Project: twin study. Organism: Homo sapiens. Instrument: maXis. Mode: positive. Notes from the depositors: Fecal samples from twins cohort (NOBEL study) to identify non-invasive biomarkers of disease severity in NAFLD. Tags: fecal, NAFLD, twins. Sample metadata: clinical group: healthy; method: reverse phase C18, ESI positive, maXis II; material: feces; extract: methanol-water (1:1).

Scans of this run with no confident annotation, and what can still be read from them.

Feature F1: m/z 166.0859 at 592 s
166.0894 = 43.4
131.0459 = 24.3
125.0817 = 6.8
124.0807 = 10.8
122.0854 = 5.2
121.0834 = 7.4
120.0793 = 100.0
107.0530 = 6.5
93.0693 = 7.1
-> The ion is C9H12NO2+. A better scan would help confirm this.
Possible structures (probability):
Cinnamic acid, O=C(O)C=Cc1ccccc1 as [M+NH4]+ (0.29)
Phenylalanine, NC(Cc1ccccc1)C(=O)O as [M+H]+ (0.09)
not listed (0.62)
Peak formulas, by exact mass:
120.0793: C8H10N+ loss of CH2O2
93.0693: C7H9+ loss of C2H3NO2

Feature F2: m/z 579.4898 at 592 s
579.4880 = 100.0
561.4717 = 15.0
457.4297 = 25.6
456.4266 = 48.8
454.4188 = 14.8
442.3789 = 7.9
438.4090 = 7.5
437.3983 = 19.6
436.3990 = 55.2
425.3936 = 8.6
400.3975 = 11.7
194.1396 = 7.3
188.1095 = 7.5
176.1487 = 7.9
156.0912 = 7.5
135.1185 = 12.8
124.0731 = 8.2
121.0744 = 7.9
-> Low-mass fragments fit 121.0744 C7H9N2+. No formula scored well. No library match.

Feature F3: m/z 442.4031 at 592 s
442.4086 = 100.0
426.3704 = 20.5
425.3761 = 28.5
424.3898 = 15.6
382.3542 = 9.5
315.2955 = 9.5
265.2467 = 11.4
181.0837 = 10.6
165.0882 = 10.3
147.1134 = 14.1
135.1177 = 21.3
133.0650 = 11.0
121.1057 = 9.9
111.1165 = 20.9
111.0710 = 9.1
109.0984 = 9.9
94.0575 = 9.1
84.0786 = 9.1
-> Mass differences fit NH3 to 425.3761, H2O to 424.3898. Low-mass fragments fit 111.1165 C8H15+. No formula scored well. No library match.

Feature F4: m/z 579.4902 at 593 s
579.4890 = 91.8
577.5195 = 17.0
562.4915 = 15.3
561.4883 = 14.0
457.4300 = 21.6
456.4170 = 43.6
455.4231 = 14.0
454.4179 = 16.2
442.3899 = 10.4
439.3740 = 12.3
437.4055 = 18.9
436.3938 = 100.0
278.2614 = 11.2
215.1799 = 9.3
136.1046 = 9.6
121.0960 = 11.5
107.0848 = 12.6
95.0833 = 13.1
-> Tentative formulas, best first: C35H67N2O2S+ (58% of fragment height). If right, neutral C35H66N2O2S, [M+H]+. Under C35H67N2O2S+: fragments: 456.4170 C31H54NO+, 437.4055 C27H53N2O2+, 436.3938 C28H54NS+, 121.0960 C4H13N2O2+, 107.0848 C8H11+. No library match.

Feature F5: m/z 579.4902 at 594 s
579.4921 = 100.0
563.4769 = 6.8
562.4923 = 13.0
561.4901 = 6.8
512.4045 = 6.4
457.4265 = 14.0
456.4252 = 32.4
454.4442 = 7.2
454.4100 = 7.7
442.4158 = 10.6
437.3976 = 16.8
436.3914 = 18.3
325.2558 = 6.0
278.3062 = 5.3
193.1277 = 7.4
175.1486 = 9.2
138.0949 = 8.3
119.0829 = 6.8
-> No formula scored well. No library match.

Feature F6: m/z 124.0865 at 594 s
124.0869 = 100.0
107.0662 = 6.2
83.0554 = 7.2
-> The ion is C6H10N3+. A better scan would help confirm this.

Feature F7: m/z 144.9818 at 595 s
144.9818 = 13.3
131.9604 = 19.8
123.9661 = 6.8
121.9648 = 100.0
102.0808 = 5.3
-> Likely inorganic or metal-containing ion.

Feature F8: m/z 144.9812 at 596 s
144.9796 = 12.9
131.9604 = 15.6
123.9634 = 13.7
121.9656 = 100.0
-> Likely inorganic or metal-containing ion.

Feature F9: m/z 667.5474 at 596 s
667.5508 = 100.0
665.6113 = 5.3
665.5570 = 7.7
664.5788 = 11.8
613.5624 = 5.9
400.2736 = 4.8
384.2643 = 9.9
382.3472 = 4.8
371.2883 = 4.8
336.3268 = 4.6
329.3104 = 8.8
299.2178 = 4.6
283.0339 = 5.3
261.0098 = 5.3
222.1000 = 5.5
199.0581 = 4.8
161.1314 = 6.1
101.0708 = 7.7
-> Low-mass fragments fit 161.1314 C12H17+, 101.0708 C4H9N2O+. No formula scored well. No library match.

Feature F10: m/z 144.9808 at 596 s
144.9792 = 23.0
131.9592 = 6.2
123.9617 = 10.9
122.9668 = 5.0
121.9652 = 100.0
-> Likely inorganic or metal-containing ion.

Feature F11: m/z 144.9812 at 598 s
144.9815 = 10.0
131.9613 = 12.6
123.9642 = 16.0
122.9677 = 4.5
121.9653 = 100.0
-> Likely inorganic or metal-containing ion.

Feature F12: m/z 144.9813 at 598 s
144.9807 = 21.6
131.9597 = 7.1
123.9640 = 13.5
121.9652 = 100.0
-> Likely inorganic or metal-containing ion.

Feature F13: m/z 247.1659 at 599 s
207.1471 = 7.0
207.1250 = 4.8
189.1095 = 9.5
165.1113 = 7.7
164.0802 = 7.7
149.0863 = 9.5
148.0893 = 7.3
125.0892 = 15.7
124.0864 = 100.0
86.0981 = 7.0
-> Best ion formula, uncertain: C12H19N6+. A better scan would help confirm this.
Peak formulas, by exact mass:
124.0864: C6H10N3+

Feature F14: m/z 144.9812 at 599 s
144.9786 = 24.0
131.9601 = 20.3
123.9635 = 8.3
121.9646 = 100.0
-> Likely inorganic or metal-containing ion.
